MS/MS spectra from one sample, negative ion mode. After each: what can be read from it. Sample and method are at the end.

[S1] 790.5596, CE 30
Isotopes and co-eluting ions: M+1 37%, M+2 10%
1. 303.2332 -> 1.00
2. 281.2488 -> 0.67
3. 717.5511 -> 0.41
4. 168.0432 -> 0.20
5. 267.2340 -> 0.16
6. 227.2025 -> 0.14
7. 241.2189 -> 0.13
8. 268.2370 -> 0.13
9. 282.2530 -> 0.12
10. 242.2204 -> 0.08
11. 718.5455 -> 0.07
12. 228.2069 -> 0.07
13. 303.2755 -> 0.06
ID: Likely the lipid PC 33:1 (C41H80NO8P, [M+HCOO]-). Estimated probability 0.82. Eluted at 628 s.
Annotated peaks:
  168.0432: C4H11NO4P-
  227.2025: C14H27O2-
  281.2488: C18H33O2-
  303.2332: C20H31O2-

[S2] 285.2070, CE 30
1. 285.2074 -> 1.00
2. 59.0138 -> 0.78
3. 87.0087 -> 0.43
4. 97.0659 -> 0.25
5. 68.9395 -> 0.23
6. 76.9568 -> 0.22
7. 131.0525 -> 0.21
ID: Best ion formula, uncertain: C16H29O4-. Estimated probability 0.78. The spectrum may be mixed. Eluted at 627 s.
Annotated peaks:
  59.0138: C2H3O2-
  87.0087: C3H3O3-
  97.0659: C6H9O-
  285.2074: C16H29O4- precursor

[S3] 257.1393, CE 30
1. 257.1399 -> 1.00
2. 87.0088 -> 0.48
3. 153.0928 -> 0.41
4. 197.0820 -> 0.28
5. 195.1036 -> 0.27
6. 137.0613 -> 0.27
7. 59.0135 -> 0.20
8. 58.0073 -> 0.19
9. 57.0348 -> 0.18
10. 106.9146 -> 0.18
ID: Best ion formula, uncertain: C13H21O5-. Estimated probability 0.81. The spectrum may be mixed. Eluted at 628 s.
Annotated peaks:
  57.0348: C3H5O-
  59.0135: C2H3O2-
  87.0088: C3H3O3-
  137.0613: C8H9O2-
  153.0928: C9H13O2-
  195.1036: C11H15O3- loss of C2H6O2
  197.0820: C10H13O4- loss of C3H8O
  257.1399: C13H21O5- precursor

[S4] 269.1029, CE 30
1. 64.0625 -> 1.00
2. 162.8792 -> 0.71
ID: Best ion formula, uncertain: C13H17O6-. This scan alone may not settle the call. The spectrum may be mixed. Eluted at 627 s.

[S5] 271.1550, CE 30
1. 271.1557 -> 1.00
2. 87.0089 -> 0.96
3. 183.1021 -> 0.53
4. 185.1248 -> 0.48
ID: Best ion formula, uncertain: C14H23O5-. Estimated probability 0.63. The spectrum may be mixed. Eluted at 627 s.
Annotated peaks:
  87.0089: C3H3O3-
  183.1021: C10H15O3- loss of C4H8O2
  271.1557: C14H23O5- precursor

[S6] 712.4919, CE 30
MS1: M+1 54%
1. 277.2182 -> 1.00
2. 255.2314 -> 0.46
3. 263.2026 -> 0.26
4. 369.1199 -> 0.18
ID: Ion C39H71NO8P-, likely [M-H]- of C39H72NO8P; structure open. Likely class: Glycerophospholipids. Estimated probability 0.97. Eluted at 630 s.
Annotated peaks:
  263.2026: C17H27O2-
  277.2182: C18H29O2-

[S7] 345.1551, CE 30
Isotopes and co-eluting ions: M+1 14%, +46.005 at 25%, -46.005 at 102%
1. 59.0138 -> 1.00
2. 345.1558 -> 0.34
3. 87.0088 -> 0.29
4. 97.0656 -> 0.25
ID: Best ion formula, uncertain: C16H25O8-. Estimated probability 0.81. Eluted at 628 s.
Annotated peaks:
  59.0138: C2H3O2-
  87.0088: C3H3O3-
  97.0656: C6H9O-
  345.1558: C16H25O8- precursor

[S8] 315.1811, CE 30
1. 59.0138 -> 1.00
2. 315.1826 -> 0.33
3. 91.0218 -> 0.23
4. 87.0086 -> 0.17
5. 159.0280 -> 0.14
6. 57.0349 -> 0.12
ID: Best ion formula, uncertain: C16H27O6-. Estimated probability 0.72. The spectrum may be mixed. Eluted at 630 s.
Annotated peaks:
  57.0349: C3H5O-
  59.0138: C2H3O2-
  87.0086: C3H3O3-
  315.1826: C16H27O6- precursor

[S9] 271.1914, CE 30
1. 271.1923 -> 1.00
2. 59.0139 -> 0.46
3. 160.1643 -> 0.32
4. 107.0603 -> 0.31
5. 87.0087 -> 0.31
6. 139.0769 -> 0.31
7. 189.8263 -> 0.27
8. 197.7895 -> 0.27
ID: Best ion formula, uncertain: C15H27O4-. The spectrum may be mixed. Eluted at 628 s.

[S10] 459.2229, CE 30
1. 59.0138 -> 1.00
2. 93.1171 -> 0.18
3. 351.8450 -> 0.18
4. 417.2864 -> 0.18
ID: The ion is C22H35O10-. This scan alone may not settle the call. Estimated probability 0.91. The spectrum may be mixed. Eluted at 628 s.
Annotated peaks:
  59.0138: C2H3O2-

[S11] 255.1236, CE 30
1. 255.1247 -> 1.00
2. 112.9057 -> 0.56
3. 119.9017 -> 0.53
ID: The ion is C13H19O5-. This scan alone may not settle the call. The spectrum may be mixed. Eluted at 628 s.

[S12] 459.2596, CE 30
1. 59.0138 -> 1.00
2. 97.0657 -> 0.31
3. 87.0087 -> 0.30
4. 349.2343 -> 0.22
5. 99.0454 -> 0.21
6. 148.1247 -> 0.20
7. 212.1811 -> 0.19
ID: Best ion formula, uncertain: C23H39O9-. This scan alone may not settle the call. Estimated probability 0.88. The spectrum may be mixed. Eluted at 630 s.
Annotated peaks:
  59.0138: C2H3O2-
  87.0087: C3H3O3-
  97.0657: C6H9O-
  99.0454: C5H7O2-

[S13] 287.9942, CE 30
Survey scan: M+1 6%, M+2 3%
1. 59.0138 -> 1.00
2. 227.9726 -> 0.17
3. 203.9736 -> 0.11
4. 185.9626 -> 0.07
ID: Losses from the precursor: C2H4O2 to 227.9726. Candidate ion formulas, none certain: C8H8N3O5P2- (score 0.47, explains 68%). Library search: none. Eluted at 629 s.

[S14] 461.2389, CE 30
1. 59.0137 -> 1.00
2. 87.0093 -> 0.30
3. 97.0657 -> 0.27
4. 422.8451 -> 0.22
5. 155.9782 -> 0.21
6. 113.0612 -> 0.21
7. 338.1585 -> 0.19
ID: Best ion formula, uncertain: C22H37O10-. Estimated probability 0.68. The spectrum may be mixed. Eluted at 628 s.
Annotated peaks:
  59.0137: C2H3O2-
  87.0093: C3H3O3-
  97.0657: C6H9O-
  113.0612: C6H9O2-

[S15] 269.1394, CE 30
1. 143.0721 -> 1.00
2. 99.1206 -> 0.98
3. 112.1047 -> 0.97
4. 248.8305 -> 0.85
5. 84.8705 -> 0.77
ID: Best ion formula, uncertain: C14H21O5-. This scan alone may not settle the call. The spectrum may be mixed. Eluted at 630 s.

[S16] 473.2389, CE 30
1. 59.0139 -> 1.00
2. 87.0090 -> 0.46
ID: Best ion formula, uncertain: C23H37O10-. This ion alone may not settle the call. Estimated probability 0.81. The spectrum may be mixed. Eluted at 628 s.
Annotated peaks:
  59.0139: C2H3O2-
  87.0090: C3H3O3-

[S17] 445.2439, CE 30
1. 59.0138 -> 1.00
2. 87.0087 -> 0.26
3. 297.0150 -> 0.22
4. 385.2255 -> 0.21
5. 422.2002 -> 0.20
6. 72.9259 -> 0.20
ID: Best ion formula, uncertain: C22H37O9-. This scan alone may not settle the call. Estimated probability 0.89. The spectrum may be mixed. Eluted at 628 s.
Annotated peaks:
  59.0138: C2H3O2-
  87.0087: C3H3O3-

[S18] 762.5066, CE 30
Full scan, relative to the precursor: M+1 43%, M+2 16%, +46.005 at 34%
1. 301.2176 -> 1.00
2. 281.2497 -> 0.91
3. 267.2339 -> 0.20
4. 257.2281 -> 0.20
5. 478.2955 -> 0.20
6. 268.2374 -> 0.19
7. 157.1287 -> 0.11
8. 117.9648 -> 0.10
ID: Ion C43H73NO8P-, likely [M-H]- of C43H74NO8P; structure open. Eluted at 628 s.

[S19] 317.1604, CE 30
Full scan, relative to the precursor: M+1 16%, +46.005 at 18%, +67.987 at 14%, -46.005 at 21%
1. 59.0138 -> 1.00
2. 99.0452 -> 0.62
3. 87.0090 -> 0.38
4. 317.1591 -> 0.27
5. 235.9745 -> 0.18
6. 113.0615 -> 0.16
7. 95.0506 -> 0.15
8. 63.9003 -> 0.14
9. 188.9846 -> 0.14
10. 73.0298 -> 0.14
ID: Best ion formula, uncertain: C15H25O7-. Estimated probability 0.84. Eluted at 627 s.
Annotated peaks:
  59.0138: C2H3O2-
  73.0298: C3H5O2-
  87.0090: C3H3O3-
  95.0506: C6H7O-
  99.0452: C5H7O2-
  113.0615: C6H9O2-
  317.1591: C15H25O7- precursor

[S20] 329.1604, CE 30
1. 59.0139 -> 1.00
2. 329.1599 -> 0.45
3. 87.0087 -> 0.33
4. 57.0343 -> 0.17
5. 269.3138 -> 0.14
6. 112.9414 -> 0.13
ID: Best ion formula, uncertain: C16H25O7-. Estimated probability 0.87. The spectrum may be mixed. Eluted at 629 s.
Annotated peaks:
  57.0343: C3H5O-
  59.0139: C2H3O2-
  87.0087: C3H3O3-
  329.1599: C16H25O7- precursor

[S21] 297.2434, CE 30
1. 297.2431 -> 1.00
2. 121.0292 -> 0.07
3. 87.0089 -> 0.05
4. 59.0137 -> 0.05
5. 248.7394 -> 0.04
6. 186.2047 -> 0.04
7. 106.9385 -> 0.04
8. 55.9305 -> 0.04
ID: Best ion formula, uncertain: C18H33O3-. This scan alone may not settle the call. The spectrum may be mixed. Eluted at 629 s.

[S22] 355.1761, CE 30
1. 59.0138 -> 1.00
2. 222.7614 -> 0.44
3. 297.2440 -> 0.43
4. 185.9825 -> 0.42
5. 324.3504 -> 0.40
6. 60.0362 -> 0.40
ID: Best ion formula, uncertain: C18H27O7-. This scan alone may not settle the call. Much of the strong signal is not assigned to this ion. The spectrum may be mixed. Eluted at 629 s.

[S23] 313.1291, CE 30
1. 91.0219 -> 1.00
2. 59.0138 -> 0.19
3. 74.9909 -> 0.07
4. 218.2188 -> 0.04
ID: The ion is C15H21O7-. This ion alone may not settle the call. Much of the strong signal is not assigned to this ion. The spectrum may be mixed. Eluted at 628 s.

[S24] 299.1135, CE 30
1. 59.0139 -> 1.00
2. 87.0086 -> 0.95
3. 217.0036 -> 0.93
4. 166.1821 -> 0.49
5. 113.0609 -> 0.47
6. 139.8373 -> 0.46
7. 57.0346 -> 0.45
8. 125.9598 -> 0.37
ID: Best ion formula, uncertain: C14H19O7-. Estimated probability 0.51. The spectrum may be mixed. Eluted at 628 s.
Annotated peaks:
  57.0346: C3H5O-
  59.0139: C2H3O2-
  87.0086: C3H3O3-
  113.0609: C6H9O2-

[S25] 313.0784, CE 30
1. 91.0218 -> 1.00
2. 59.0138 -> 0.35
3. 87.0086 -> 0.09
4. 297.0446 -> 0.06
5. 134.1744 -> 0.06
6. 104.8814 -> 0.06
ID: Formula: undetermined. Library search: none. The spectrum may be mixed. Eluted at 629 s.

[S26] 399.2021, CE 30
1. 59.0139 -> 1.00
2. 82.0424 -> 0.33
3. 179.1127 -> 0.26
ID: Best ion formula, uncertain: C20H31O8-. Estimated probability 0.89. The spectrum may be mixed. Eluted at 630 s.
Annotated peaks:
  59.0139: C2H3O2-

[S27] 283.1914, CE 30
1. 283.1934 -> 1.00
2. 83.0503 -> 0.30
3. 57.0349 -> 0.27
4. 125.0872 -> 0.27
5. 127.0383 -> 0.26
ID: Best ion formula, uncertain: C16H27O4-. Estimated probability 0.73. The spectrum may be mixed. Eluted at 630 s.
Candidates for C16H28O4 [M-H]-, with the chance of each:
  Koninginin A, CCCCCCC1OC23OC1CCC2C(O)CCC3O (0.18)
  something else (0.82)
Annotated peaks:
  57.0349: C3H5O-
  83.0503: C5H7O-
  283.1934: C16H27O4- precursor

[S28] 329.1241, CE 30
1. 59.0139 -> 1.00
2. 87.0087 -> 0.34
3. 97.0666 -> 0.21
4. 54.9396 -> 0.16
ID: Best ion formula, uncertain: C15H21O8-. Estimated probability 0.90. The spectrum may be mixed. Eluted at 627 s.
Annotated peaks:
  59.0139: C2H3O2-
  87.0087: C3H3O3-
  97.0666: C6H9O-

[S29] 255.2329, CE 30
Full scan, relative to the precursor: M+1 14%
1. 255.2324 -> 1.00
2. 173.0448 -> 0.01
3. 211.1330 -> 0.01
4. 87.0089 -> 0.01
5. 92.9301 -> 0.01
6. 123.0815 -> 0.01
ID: Best ion formula, uncertain: C16H31O2-. This scan alone may not settle the call. Eluted at 629 s.

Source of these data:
Organism or sample type: Caenorhabditis elegans
MS platform: Thermo Orbitrap ID-X Tribrid
Run details: medium: NGM plates with OP50, 51 mM NaCl; material: whole worms (day 1 adults); genotype: osm-8(dr170) mutant; method: negative mode lipidomics, C18; time: day 1 adult; sample source: C.Elegans tissue
Project: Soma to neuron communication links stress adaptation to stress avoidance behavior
